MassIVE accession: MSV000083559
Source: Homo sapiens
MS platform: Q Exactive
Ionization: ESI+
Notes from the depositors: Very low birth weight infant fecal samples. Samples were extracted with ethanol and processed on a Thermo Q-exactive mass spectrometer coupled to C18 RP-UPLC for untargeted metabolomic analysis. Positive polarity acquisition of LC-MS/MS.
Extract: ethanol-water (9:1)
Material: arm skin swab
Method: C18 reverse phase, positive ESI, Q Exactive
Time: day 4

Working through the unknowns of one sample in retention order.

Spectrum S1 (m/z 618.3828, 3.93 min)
25-100%: 227.128 [C12H19O4+],125.096 [C8H13O+],189.112 [C9H17O4+],413.253 [C22H37O7+],97.101 [C7H13+],397.222 [C21H33O7+],123.117 [C9H15+]
5-25%: 415.232 [C21H35O8+],81.070 [C6H9+],133.101 [C10H13+],107.086 [C8H11+],83.086 [C6H11+],583.348 [C31H51O10+ (H2O + NH3 lost)],228.131,187.133 [C10H19O3+],153.091 [C9H13O2+],171.102 [C9H15O3+],245.138 [C12H21O5+],67.055 [C5H7+],55.055 [C4H7+],89.060 [C4H9O2+],93.070 [C7H9+],414.258,109.101 [C8H13+],151.112 [C10H15O+],59.050 [C3H7O+],111.080 [C7H11O+],133.086 [C6H13O3+],95.086 [C7H11+],398.225
0-5%: 121.101 [C9H13+],584.351,447.347 [C28H47O4+ (C3H9NO7 lost)],143.107 [C8H15O2+],213.112 [C11H17O4+],135.080 [C9H11O+]
Annotation?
Best ion formula, uncertain: C31H56NO11+.

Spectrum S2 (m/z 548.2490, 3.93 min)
25-100%: 149.060 [C9H9O2+]
5-25%: 163.076 [C10H11O2+],492.404,105.033 [C7H5O+],193.086 [C11H13O3+],125.096 [C8H13O+],227.128 [C12H19O4+],150.063,97.102 [C7H13+],59.050 [C3H7O+],89.060 [C4H9O2+],81.070 [C6H9+],99.080 [C6H11O+],245.139 [C12H21O5+],493.408,107.085 [C8H11+],83.086 [C6H11+],189.112 [C9H17O4+],93.070 [C7H9+],99.044 [C5H7O2+],95.085 [C7H11+]
0-5%: 123.080 [C8H11O+],337.128 [C17H21O7+],111.081 [C7H11O+],55.055 [C4H7+],293.103 [C15H17O6+],213.112 [C11H17O4+],135.080,109.101,153.091,71.086,133.101,57.070,67.055,151.112,119.086
Identity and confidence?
Best ion formula, uncertain: C28H38NO10+.
Possible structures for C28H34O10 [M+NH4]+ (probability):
- 0.30 bis[2-(2-benzoyloxyethoxy)ethyl] hexanedioate, O=C(CCCCC(=O)OCCOCCOC(=O)c1ccccc1)OCCOCCOC(=O)c1ccccc1
- 0.70 none of these

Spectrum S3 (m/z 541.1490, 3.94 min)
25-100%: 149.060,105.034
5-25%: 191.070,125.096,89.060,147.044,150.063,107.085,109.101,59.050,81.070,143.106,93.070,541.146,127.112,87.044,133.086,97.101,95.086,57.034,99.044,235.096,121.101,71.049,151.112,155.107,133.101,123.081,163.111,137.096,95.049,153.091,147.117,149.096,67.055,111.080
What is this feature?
Formula candidates: C31H25O9+ (score 0.64, explains 95%). If C31H25O9+: fragment formulas: 235.096 C13H15O4+, 191.070 C11H11O3+, 163.111 C11H15O+, 153.091 C9H13O2+, 149.096 C10H13O+, 149.060 C9H9O2+, 147.117 C11H15+, 147.044 C9H7O2+, 137.096 C9H13O+, 133.101 C10H13+, 125.096 C8H13O+, 123.081 C8H11O+, 121.101 C9H13+, 111.080 C7H11O+, 109.101 C8H13+, 107.085 C8H11+, 105.034 C7H5O+, 99.044 C5H7O2+, 97.101 C7H13+, 95.086 C7H11+, 95.049 C6H7O+, 93.070 C7H9+, 87.044 C4H7O2+, 81.070 C6H9+, 71.049 C4H7O+, 67.055 C5H7+, 59.050 C3H7O+, 57.034 C3H5O+.

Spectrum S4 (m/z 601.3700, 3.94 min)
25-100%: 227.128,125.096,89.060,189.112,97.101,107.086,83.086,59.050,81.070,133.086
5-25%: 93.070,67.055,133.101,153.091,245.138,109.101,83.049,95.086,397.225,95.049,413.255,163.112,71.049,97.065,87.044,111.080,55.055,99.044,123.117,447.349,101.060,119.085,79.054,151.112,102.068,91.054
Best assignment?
Formula candidates: C30H53N2O10+ (score 0.29, explains 96%). By mass alone: 163.112 C11H15O+, 133.101 C10H13+, 125.096 C8H13O+, 123.117 C9H15+, 119.085 C9H11+, 111.080 C7H11O+, 109.101 C8H13+, 107.086 C8H11+, 101.060 C5H9O2+, 99.044 C5H7O2+, 97.101 C7H13+, 97.065 C6H9O+, 95.086 C7H11+, 95.049 C6H7O+, 93.070 C7H9+, 91.054 C7H7+, 89.060 C4H9O2+, 87.044 C4H7O2+, 83.086 C6H11+, 83.049 C5H7O+, 81.070 C6H9+, 79.054 C6H7+, 71.049 C4H7O+, 67.055 C5H7+, 59.050 C3H7O+, 55.055 C4H7+.

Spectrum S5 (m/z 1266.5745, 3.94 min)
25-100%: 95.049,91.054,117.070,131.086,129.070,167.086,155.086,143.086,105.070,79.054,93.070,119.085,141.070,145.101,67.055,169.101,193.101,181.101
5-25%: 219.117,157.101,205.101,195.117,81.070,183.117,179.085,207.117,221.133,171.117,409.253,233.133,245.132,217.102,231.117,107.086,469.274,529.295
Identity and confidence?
By mass alone: 171.117 C13H15+, 169.101 C13H13+, 157.101 C12H13+, 155.086 C12H11+, 145.101 C11H13+, 143.086 C11H11+, 141.070 C11H9+, 131.086 C10H11+, 129.070 C10H9+, 119.085 C9H11+, 117.070 C9H9+, 107.086 C8H11+, 105.070 C8H9+, 95.049 C6H7O+, 93.070 C7H9+, 91.054 C7H7+, 81.070 C6H9+, 79.054 C6H7+, 67.055 C5H7+.

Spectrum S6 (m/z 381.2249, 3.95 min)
25-100%: 381.225 [precursor],163.076 [C10H11O2+]
5-25%: 185.117 [C10H17O3+ (C9H17NaO3 lost)],105.034 [C7H5O+],127.076 [C7H11O2+],209.117 [C12H17O3+ (C7H17NaO3 lost)],99.081 [C6H11O+],74.097,123.042 [C5H8NaO2+],165.091 [C10H13O2+],149.060 [C9H9O2+],113.060 [C6H9O2+],81.070 [C6H9+],93.070 [C7H9+],95.086 [C7H11+],99.044 [C5H7O2+],107.085 [C8H11+],109.065 [C7H9O+],121.101 [C9H13+],85.065 [C5H9O+],139.112 [C9H15O+],109.101 [C8H13+],125.096 [C8H13O+],71.086 [C5H11+],210.121,123.081 [C8H11O+],133.101 [C10H13+],339.111,119.086 [C9H11+],67.055 [C5H7+],149.096 [C10H13O+],111.081 [C7H11O+],155.107 [C9H15O2+],145.101 [C11H13+],57.070 [C4H9+],105.070 [C8H9+]
Identity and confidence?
Best ion formula, uncertain: C19H34NaO6+. Another ion of the same compound would help confirm this.

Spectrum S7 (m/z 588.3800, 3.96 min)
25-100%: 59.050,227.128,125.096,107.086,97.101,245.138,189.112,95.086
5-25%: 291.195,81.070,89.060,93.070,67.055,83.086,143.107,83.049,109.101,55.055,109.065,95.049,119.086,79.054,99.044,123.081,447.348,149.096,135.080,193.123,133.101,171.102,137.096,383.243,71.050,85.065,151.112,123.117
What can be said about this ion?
Formula candidates: C36H50N3O4+ (score 0.22, explains 100%). By mass alone: 171.102 C9H15O3+, 151.112 C10H15O+, 149.096 C10H13O+, 143.107 C8H15O2+, 137.096 C9H13O+, 135.080 C9H11O+, 133.101 C10H13+, 125.096 C8H13O+, 123.117 C9H15+, 123.081 C8H11O+, 119.086 C9H11+, 109.101 C8H13+, 109.065 C7H9O+, 107.086 C8H11+, 99.044 C5H7O2+, 97.101 C7H13+, 95.086 C7H11+, 93.070 C7H9+, 89.060 C4H9O2+, 85.065 C5H9O+, 83.086 C6H11+, 83.049 C5H7O+, 81.070 C6H9+, 79.054 C6H7+, 71.050 C4H7O+, 67.055 C5H7+, 59.050 C3H7O+, 55.055 C4H7+.

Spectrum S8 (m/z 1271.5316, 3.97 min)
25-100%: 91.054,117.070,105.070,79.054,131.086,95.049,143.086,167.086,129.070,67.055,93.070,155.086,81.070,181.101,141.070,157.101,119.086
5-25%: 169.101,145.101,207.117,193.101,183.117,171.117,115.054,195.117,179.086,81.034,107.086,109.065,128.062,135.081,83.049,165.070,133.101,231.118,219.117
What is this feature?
By mass alone: 171.117 C13H15+, 169.101 C13H13+, 157.101 C12H13+, 155.086 C12H11+, 145.101 C11H13+, 143.086 C11H11+, 141.070 C11H9+, 135.081 C9H11O+, 133.101 C10H13+, 131.086 C10H11+, 129.070 C10H9+, 119.086 C9H11+, 117.070 C9H9+, 115.054 C9H7+, 109.065 C7H9O+, 107.086 C8H11+, 105.070 C8H9+, 95.049 C6H7O+, 93.070 C7H9+, 91.054 C7H7+, 83.049 C5H7O+, 81.070 C6H9+, 81.034 C5H5O+, 79.054 C6H7+, 67.055 C5H7+.

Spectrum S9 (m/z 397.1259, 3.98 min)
25-100%: 231.063 [C11H12NaO4+ (C9H10O3 lost)],245.078 [C12H14NaO4+ (C8H8O3 lost)],163.076 [C10H11O2+],105.034 [C7H5O+],277.104 [C13H18NaO5+ (C7H4O2 lost)]
5-25%: 209.117 [C12H17O3+ (C8H5NaO4 lost)],149.060 [C9H9O2+],246.082,232.066,150.063,95.086 [C7H11+],397.127 [precursor],164.079,278.107,363.253,71.086 [C5H11+],81.070 [C6H9+],107.086 [C8H11+],93.070 [C7H9+],109.101 [C8H13+]
0-5%: 125.096 [C8H13O+],199.133,99.044 [C5H7O2+],106.037,123.081 [C8H11O+],57.070 [C4H9+],133.101 [C10H13+],99.081 [C6H11O+],345.242,85.101,121.101,83.086,101.060,89.060,85.065,379.314
What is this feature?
Best ion formula, uncertain: C20H22NaO7+.

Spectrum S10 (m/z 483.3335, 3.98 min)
25-100%: 180.990,447.308,465.321 [C27H45O6+ (H2O lost)],429.301 [C27H41O4+ (3 H2O lost)],123.080 [C8H11O+],125.096 [C8H13O+],95.086 [C7H11+]
5-25%: 448.311,97.101 [C7H13+],235.037,93.070 [C7H9+],401.305 [C26H41O3+ (CH6O4 lost)],466.323,81.070 [C6H9+],107.086 [C8H11+],237.053,71.086 [C5H11+],55.055 [C4H7+],57.070 [C4H9+],109.101 [C8H13+],430.303,89.060,162.979,67.055 [C5H7+],153.090 [C9H13O2+],135.080 [C9H11O+],133.101 [C10H13+],121.101 [C9H13+],69.070 [C5H9+],109.065 [C7H9O+],83.086 [C6H11+],419.316 [C26H43O4+ (CH2O2 + H2O lost)],133.086,411.289 [C27H39O3+ (H8O4 lost)],85.101 [C6H13+],152.995
Which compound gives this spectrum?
Best ion formula, uncertain: C27H47O7+. This scan alone may not settle the call.

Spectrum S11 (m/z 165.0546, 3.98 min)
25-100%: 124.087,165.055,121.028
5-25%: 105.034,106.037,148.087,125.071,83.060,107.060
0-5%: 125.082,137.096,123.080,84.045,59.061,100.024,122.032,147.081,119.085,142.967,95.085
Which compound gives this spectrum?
Best ion formula, uncertain: C9H9O3+. Some main peaks are unassigned, so the spectrum may be mixed.

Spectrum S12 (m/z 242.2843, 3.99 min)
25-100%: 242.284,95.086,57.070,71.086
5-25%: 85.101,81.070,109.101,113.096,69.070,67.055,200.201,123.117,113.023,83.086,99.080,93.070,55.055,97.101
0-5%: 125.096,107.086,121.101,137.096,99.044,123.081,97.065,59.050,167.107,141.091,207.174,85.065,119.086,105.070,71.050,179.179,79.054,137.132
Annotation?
The ion is C16H36N+. This scan alone may not settle the call.

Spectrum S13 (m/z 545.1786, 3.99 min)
25-100%: 227.128 [C12H19O4+],125.096 [C8H13O+],545.178 [precursor],89.060,213.112 [C11H17O4+],81.070 [C6H9+],149.060 [C9H9O2+],95.085 [C7H11+],109.101 [C8H13+],99.044 [C5H7O2+],281.210,97.101 [C7H13+],151.112 [C10H15O+],107.085 [C8H11+],95.049 [C6H7O+],133.086,93.070 [C7H9+],83.086 [C6H11+],111.080 [C7H11O+],105.033 [C7H5O+],511.327,71.086 [C5H11+],99.081 [C6H11O+],67.055 [C5H7+],79.054 [C6H7+],245.139,163.075 [C10H11O2+],189.112 [C9H17O4+],141.091 [C8H13O2+],97.065 [C6H9O+],133.101 [C10H13+],123.080 [C8H11O+],153.091 [C9H13O2+],85.065 [C5H9O+],447.349,169.122 [C10H17O2+]
Annotation?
Best ion formula, uncertain: C27H33N2O6S2+. The call may need more than this one scan.

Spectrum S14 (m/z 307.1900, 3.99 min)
25-100%: 192.138,123.080 [C8H11O+ (C10H16O3 lost)],290.211,151.076 [C9H11O2+ (C9H16O2 lost)],164.107,165.091 [C10H13O2+ (C8H14O2 lost)],71.086 [C5H11+],289.179 [C18H25O3+ (H2O lost)],105.070 [C8H9+]
5-25%: 95.086 [C7H11+],81.070 [C6H9+],99.081 [C6H11O+],307.188 [precursor],141.091 [C8H13O2+ (C10H14O2 lost)],107.086 [C8H11+],191.107 [C12H15O2+ (C6H12O2 lost)],79.055 [C6H7+],163.076 [C10H11O2+ (C8H16O2 lost)],187.097 [C9H15O4+ (C9H12 lost)],67.055 [C5H7+],125.096 [C8H13O+ (C10H14O3 lost)],85.101 [C6H13+],151.096 [C6H15O4+ (C12H12 lost)],89.060,105.034 [C7H5O+],109.065 [C7H9O+ (C11H18O3 lost)],97.101 [C7H13+],290.182,93.070 [C7H9+],127.076 [C7H11O2+ (C11H16O2 lost)],57.070 [C4H9+],271.169 [C18H23O2+ (2 H2O lost)],124.084,101.023 [C4H5O3+],135.081 [C9H11O+ (C9H16O3 lost)],169.086 [C9H13O3+ (C9H14O lost)]
Identity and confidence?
The ion is C18H27O4+. This scan alone may not settle the call.

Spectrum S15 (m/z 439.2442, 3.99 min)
25-100%: 180.990 [C4H6O6P+]
5-25%: 152.995 [C3H6O5P+],162.979 [C4H4O5P+],235.037 [C8H12O6P+],237.053 [C8H14O6P+],149.060 [C9H9O2+],89.060 [C4H9O2+],55.055 [C4H7+],59.050 [C3H7O+]
0-5%: 311.125 [C12H24O7P+ (C8H16O lost)],93.070 [C7H9+],181.993,255.063 [C8H16O7P+ (C12H24O lost)],199.000 [C4H8O7P+],57.070 [C4H9+],71.086,133.086,309.110,85.101,95.086,109.101,81.070,107.086,111.080,125.096,291.099,99.081,83.086
What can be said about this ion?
Ion C20H40O8P+, likely [M+H]+ of C20H39O8P; structure open.
Possible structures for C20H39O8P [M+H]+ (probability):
- 0.12 CCCCOC(=O)C(CC(=O)OCCCCO)P(=O)(OCCCC)OCCCC (in silico)
- 0.03 CCCCOC(=O)C(CC(=O)OCC(O)CC)P(=O)(OCCCC)OCCCC (in silico)
- 0.85 none of these

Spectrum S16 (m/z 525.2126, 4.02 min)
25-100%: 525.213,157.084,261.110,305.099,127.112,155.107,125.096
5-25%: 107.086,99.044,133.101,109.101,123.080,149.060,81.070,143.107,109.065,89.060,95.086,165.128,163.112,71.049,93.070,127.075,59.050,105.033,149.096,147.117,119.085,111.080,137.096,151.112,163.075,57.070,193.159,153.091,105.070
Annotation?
By mass alone: 165.128 C11H17O+, 163.112 C11H15O+, 155.107 C9H15O2+, 151.112 C10H15O+, 149.096 C10H13O+, 147.117 C11H15+, 143.107 C8H15O2+, 137.096 C9H13O+, 133.101 C10H13+, 127.112 C8H15O+, 125.096 C8H13O+, 123.080 C8H11O+, 119.085 C9H11+, 109.101 C8H13+, 109.065 C7H9O+, 107.086 C8H11+, 105.070 C8H9+, 99.044 C5H7O2+, 95.086 C7H11+, 93.070 C7H9+, 89.060 C4H9O2+, 81.070 C6H9+, 71.049 C4H7O+, 59.050 C3H7O+, 57.070 C4H9+.
